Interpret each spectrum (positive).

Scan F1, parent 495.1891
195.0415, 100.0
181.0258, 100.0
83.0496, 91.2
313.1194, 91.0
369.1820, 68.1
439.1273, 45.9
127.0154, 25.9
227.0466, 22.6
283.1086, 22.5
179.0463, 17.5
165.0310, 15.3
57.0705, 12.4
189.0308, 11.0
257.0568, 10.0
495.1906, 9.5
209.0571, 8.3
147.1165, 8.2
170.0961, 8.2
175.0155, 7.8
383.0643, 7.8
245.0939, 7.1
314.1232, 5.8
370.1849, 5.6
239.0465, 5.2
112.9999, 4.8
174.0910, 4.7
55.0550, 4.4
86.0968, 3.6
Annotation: Fragments with one fitting formula: 170.0961 C12H12N+, 83.0496 C5H7O+. tR 24.6 min.

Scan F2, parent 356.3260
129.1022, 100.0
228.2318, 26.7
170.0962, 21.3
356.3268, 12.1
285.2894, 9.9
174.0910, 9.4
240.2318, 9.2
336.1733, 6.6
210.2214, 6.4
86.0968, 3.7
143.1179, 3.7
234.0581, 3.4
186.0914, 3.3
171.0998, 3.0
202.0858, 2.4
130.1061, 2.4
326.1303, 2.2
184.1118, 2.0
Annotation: Ion formula probably C20H42N3O2+. Confidence 0.51. tR 24.6 min.
Assigned peaks: 129.1022 C6H13N2O+; 210.2214 C14H28N+; 228.2318 C14H30NO+; 240.2318 C15H30NO+; 356.3268 C20H42N3O2+ (precursor)

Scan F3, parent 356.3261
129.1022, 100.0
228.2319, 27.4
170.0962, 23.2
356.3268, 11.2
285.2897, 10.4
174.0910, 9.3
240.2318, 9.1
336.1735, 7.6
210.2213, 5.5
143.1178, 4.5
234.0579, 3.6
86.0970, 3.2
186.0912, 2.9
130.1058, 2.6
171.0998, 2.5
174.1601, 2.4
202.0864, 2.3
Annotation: Ion formula probably C20H42N3O2+. Confidence 0.51. tR 24.6 min.
Assigned peaks: 129.1022 C6H13N2O+; 143.1178 C7H15N2O+; 210.2213 C14H28N+; 228.2319 C14H30NO+; 240.2318 C15H30NO+; 285.2897 C17H37N2O+ (C3H5NO lost); 356.3268 C20H42N3O2+ (precursor)

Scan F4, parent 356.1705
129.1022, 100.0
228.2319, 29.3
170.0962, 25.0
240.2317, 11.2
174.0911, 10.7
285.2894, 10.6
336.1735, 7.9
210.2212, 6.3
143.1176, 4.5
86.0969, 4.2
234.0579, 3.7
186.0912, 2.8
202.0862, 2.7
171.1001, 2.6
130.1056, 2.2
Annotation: Candidate ion formulas, none certain: C18H22N5O3+ (60% of fragment height). Fragments with one fitting formula: 129.1022 C6H13N2O+. tR 24.6 min.

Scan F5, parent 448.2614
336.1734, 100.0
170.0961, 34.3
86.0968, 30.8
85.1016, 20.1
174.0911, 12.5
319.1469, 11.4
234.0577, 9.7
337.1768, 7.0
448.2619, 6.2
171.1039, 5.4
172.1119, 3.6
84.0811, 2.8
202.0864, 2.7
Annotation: Likely formula C24H37N3O3S ([M+H]+, ion C24H38N3O3S+). Class: Naphthalenes. Confidence 0.73. tR 24.6 min.
Possible structures for C24H37N3O3S [M+H]+ (probability): CCC(C)C(C)C(=O)NCCCCCNS(=O)(=O)c1cccc2c(N(C)C)cccc12 (in silico) (0.10); other (0.90)
Assigned peaks: 85.1016 C6H13+; 86.0968 C5H12N+; 170.0961 C12H12N+; 174.0911 C11H12NO+; 234.0577 C12H12NO2S+; 319.1469 C17H23N2O2S+; 336.1734 C17H26N3O2S+; 448.2619 C24H38N3O3S+ (precursor)

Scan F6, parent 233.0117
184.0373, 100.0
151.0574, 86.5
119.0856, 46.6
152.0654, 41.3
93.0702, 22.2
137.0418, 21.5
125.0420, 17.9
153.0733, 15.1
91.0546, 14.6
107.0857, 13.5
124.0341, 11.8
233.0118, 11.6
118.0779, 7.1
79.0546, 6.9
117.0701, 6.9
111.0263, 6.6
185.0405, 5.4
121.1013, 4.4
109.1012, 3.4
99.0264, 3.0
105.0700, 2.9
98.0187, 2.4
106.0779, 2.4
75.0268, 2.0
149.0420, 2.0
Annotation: Fragments with one fitting formula: 93.0702 C7H9+, 91.0546 C7H7+, 79.0546 C6H7+. tR 24.6 min.

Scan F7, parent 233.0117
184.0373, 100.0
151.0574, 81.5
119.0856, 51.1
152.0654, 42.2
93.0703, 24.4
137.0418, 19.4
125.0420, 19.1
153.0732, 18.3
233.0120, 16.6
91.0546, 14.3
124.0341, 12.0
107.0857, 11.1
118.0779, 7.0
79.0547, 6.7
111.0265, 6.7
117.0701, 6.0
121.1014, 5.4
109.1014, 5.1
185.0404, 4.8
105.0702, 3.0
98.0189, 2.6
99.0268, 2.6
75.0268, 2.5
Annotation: Fragments with one fitting formula: 93.0703 C7H9+, 91.0546 C7H7+, 79.0547 C6H7+. tR 24.6 min.

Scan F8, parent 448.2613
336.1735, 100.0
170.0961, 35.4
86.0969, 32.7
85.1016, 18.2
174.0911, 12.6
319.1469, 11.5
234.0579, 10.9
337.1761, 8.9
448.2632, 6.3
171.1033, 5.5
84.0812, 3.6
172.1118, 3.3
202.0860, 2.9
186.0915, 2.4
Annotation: Likely formula C24H37N3O3S ([M+H]+, ion C24H38N3O3S+). Class: Naphthalenes. Confidence 0.73. tR 24.6 min.
Possible structures for C24H37N3O3S [M+H]+ (probability): CCC(C)C(C)C(=O)NCCCCCNS(=O)(=O)c1cccc2c(N(C)C)cccc12 (in silico) (0.10); other (0.90)
Assigned peaks: 85.1016 C6H13+; 86.0969 C5H12N+; 170.0961 C12H12N+; 174.0911 C11H12NO+; 234.0579 C12H12NO2S+; 319.1469 C17H23N2O2S+; 336.1735 C17H26N3O2S+; 448.2632 C24H38N3O3S+ (precursor)

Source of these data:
Source given for the study: environmental samples
Material: fracking fluid
Method: carboxylic derivatization
Project: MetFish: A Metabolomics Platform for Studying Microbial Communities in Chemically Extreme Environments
